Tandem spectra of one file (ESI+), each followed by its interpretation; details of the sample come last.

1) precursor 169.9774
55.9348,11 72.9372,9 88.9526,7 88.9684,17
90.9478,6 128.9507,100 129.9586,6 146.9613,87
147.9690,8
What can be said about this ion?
Reads as inorganic or metal-containing ion. Retention time: 324 s.

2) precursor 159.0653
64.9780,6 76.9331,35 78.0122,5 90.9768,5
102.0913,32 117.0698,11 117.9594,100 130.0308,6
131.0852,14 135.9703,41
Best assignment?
Reads as inorganic or metal-containing ion. A better scan would help confirm this. Retention time: 326 s.

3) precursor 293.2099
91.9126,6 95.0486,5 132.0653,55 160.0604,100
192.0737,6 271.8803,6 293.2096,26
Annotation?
No annotation. Retention time: 316 s.

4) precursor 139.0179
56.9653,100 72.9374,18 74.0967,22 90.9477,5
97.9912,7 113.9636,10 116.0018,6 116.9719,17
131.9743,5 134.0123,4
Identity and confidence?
Reads as inorganic or metal-containing ion. Retention time: 321 s.

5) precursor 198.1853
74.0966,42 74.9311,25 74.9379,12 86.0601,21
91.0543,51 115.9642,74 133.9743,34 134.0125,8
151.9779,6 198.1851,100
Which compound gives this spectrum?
Composition C12H24NO+; not identified further. A better scan would help confirm this. Retention time: 329 s.

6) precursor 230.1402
58.0656,20[C3H8N+] 62.0607,4 124.0867,4[C6H10N3+] 148.0869,5[C8H10N3+ (C4H6N2 lost)]
195.1781,3 202.2165,5 230.1401,100[C12H16N5+ (precursor)]
Which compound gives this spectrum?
Tentative composition C12H16N5+. Retention time: 329 s.
Chance of each structure for C12H15N5 [M+H]+: Cc1cc(Nc2cc(C)nc(C)n2)nc(C)n1 (0.45); not listed (0.55)

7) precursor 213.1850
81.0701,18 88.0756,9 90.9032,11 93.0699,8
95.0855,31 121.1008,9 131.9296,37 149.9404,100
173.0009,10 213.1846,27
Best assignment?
Ion C13H25O2+, likely [M+H]+ of C13H24O2; structure open. Much of the strong signal is not assigned to this ion. Retention time: 322 s.

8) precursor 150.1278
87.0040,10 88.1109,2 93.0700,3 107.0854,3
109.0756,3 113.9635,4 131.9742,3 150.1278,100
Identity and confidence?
Tentative composition C10H16N+. Retention time: 316 s.

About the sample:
Organism or sample type: Homo sapiens
Instrument: Q Exactive
Time: Visit1
Method: C18 positive mode Q Exactive
Extract: methanol-water (4:1)
Sampling clock time: 5:20
Clinical group: sleep deprivation
Material: blood plasma
Study: ONR Primary - Human-Plasma
Tags: GNPS, metabolomics, sleep, humans
Repository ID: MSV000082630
